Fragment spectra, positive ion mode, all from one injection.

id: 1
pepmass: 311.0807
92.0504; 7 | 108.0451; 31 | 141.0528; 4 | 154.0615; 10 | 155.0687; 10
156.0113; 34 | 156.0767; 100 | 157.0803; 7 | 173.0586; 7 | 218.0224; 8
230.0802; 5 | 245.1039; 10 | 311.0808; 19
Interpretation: [M+H]+ of C12H14N4O4S, probably Sulfadimethoxine, COc1cc(NS(=O)(=O)c2ccc(N)cc2)nc(OC)n1. Likely class: Benzene and substituted derivatives. tR 4.3 min.
Possible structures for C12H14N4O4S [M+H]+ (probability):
  79% Sulfadimethoxine, COc1cc(NS(=O)(=O)c2ccc(N)cc2)nc(OC)n1
  9% sulphamoprine, COc1cc(OC)nc(NS(=O)(=O)c2ccc(N)cc2)n1
  5% Sulfadoxine, COc1ncnc(NS(=O)(=O)c2ccc(N)cc2)c1OC
  7% other
Peaks:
  m/z 92.0504 C6H6N+
  m/z 108.0451 C6H6NO+
  m/z 154.0615 C6H8N3O2+ loss of C6H7NO2S
  m/z 156.0113 C6H6NO2S+ loss of C6H9N3O2
  m/z 156.0767 C6H10N3O2+ loss of C6H5NO2S
  m/z 218.0224 C6H8N3O4S+ loss of C6H7N
  m/z 245.1039 C12H13N4O2+ loss of H2O2S
  m/z 311.0808 C12H15N4O4S+ (precursor)

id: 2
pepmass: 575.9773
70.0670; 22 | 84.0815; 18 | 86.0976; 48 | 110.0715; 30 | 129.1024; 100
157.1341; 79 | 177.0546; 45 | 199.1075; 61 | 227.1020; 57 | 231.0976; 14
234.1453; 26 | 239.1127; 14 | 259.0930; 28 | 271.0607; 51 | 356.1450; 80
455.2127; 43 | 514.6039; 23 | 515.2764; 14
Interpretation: Low-mass fragments fit 157.1341 C8H17N2O+, 84.0815 C5H10N+. Often a marker: 84.0815 (lysine or pipecolate immonium); isomers are possible. tR 4.3 min.

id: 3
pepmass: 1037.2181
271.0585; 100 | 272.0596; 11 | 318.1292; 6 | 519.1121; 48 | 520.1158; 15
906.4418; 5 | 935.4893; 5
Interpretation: Composition C48H45O26+; not identified further. This ion alone may not settle the call. tR 4.2 min.

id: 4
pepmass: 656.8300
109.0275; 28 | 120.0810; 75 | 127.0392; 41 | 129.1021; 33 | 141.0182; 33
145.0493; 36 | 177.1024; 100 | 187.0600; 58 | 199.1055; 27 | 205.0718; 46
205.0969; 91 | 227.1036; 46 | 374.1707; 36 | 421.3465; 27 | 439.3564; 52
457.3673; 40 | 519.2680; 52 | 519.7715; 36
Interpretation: Low-mass fragments fit 120.0810 C8H10N+. Often a marker: 120.0810 (phenylalanine immonium); isomers are possible. tR 4.6 min.

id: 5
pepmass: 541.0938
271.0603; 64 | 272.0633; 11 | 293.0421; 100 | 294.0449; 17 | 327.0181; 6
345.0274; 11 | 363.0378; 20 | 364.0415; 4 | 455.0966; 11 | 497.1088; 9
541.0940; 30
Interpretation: [M+Na]+ of C24H22O13; probably Malonylgenistin, O=C(O)CC(=O)OCC1OC(Oc2cc(O)c3c(=O)c(-c4ccc(O)cc4)coc3c2)C(O)C(O)C1O or a near isomer. tR 4.2 min.
Possible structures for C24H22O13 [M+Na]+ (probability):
  23% Malonylgenistin, O=C(O)CC(=O)OCC1OC(Oc2cc(O)c3c(=O)c(-c4ccc(O)cc4)coc3c2)C(O)C(O)C1O
  16% O=C(O)CC(=O)OCC1OC(Oc2cc(O)c3c(=O)cc(-c4ccc(O)cc4)oc3c2)C(O)C(O)C1O
  61% other
Peaks:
  m/z 271.0603 C15H11O5+
  m/z 293.0421 C15H10NaO5+
  m/z 327.0181 C7H12NaO13+
  m/z 455.0966 C21H20NaO10+ loss of C3H2O3
  m/z 497.1088 C23H22NaO11+ loss of CO2
  m/z 541.0940 C24H22NaO13+ (precursor)

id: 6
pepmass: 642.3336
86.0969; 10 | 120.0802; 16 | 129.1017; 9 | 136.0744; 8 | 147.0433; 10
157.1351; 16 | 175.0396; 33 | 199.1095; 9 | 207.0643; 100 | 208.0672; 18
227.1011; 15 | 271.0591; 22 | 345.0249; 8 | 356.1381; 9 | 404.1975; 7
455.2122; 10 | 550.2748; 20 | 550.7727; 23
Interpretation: Low-mass fragments fit 120.0802 C8H10N+, 86.0969 C5H12N+. Often a marker: 120.0802 (phenylalanine immonium); isomers are possible. tR 4.2 min.

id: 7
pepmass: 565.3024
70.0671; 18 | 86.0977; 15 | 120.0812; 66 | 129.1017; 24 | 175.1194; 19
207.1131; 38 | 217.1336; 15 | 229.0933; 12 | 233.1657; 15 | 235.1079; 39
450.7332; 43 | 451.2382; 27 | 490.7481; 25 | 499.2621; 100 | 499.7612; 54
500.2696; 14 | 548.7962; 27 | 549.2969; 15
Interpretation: Low-mass fragments fit 120.0812 C8H10N+. Often a marker: 120.0812 (phenylalanine immonium); isomers are possible. tR 4.2 min.

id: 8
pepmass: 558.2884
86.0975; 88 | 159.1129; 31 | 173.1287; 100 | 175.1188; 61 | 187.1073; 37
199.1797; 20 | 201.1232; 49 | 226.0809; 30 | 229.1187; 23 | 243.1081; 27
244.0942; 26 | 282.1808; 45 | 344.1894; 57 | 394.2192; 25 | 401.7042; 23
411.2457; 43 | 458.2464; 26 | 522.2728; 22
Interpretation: Low-mass fragments fit 86.0975 C5H12N+. Often a marker: 86.0975 (leucine or isoleucine immonium); isomers are possible. tR 4.1 min.

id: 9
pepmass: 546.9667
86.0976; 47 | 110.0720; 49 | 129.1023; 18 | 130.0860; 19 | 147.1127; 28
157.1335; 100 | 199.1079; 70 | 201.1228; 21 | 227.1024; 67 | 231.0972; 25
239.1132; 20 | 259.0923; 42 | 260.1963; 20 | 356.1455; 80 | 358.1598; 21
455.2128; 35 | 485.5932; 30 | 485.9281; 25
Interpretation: Low-mass fragments fit 147.1127 C6H15N2O2+. tR 4.3 min.

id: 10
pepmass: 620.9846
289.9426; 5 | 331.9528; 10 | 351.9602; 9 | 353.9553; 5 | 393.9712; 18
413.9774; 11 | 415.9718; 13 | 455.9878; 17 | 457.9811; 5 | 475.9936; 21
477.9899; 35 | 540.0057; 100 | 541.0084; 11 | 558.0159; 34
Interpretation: Reads as inorganic or metal-containing ion. tR 4.4 min.

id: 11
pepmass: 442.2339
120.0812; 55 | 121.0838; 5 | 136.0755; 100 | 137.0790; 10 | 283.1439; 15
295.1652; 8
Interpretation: Ion C24H32N3O5+, likely [M+H]+ of C24H31N3O5; structure open. Likely class: Carboxylic acids and derivatives. tR 4.1 min.
Possible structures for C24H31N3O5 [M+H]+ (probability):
  9% Tyr-Phe-Leu, CC(C)CC(NC(=O)C(Cc1ccccc1)NC(=O)C(N)Cc1ccc(O)cc1)C(=O)O
  8% Phe-Tyr-Leu, CC(C)CC(NC(=O)C(Cc1ccc(O)cc1)NC(=O)C(N)Cc1ccccc1)C(=O)O
  6% Phe-Tyr-Ile, CCC(C)C(NC(=O)C(Cc1ccc(O)cc1)NC(=O)C(N)Cc1ccccc1)C(=O)O
  4% Tyr-Phe-Ile, CCC(C)C(NC(=O)C(Cc1ccccc1)NC(=O)C(N)Cc1ccc(O)cc1)C(=O)O
  73% other
Peaks:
  m/z 120.0812 C8H10N+
  m/z 136.0755 C8H10NO+
  m/z 283.1439 C17H19N2O2+ loss of C7H13NO3
  m/z 295.1652 C15H23N2O4+ loss of C9H9NO

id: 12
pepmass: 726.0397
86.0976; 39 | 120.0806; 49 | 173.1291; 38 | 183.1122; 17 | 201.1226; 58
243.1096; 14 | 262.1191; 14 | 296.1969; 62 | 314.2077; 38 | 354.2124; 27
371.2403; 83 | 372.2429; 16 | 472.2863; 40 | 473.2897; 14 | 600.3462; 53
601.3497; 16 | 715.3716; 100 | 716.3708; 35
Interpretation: Low-mass fragments fit 120.0806 C8H10N+. Often a marker: 120.0806 (phenylalanine immonium); isomers are possible. tR 4.3 min.

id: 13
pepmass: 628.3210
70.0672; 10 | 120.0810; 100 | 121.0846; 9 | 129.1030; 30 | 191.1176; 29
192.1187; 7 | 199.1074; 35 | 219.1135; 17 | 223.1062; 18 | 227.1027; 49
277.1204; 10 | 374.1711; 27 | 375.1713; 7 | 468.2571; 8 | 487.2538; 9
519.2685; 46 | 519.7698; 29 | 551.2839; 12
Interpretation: Low-mass fragments fit 129.1030 C6H13N2O+, 120.0810 C8H10N+. Often a marker: 120.0810 (phenylalanine immonium); isomers are possible. tR 4.5 min.

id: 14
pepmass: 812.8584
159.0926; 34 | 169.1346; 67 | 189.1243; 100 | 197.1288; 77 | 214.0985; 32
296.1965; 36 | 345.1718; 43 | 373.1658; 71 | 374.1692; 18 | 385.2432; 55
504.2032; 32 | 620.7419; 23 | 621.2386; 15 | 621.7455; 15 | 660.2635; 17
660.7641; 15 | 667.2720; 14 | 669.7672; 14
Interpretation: Low-mass fragments fit 169.1346 C9H17N2O+. tR 4.5 min.

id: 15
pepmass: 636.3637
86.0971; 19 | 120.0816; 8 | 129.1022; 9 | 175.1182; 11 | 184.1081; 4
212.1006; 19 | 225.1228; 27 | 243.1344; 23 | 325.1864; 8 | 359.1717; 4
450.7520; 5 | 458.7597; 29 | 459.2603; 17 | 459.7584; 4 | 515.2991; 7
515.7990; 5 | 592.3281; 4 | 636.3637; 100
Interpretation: Low-mass fragments fit 120.0816 C8H10N+, 86.0971 C5H12N+. Often a marker: 120.0816 (phenylalanine immonium), 86.0971 (leucine or isoleucine immonium); isomers are possible. tR 4.6 min.

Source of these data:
Source given for the study: food metagenome
Mass spectrometer: maXis
Beverage category: complex
Extract: ethanol extraction
Material: strawberry protein shake
Method: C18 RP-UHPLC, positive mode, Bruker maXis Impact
Dataset: GFOP beverage
Tags: food, beverage
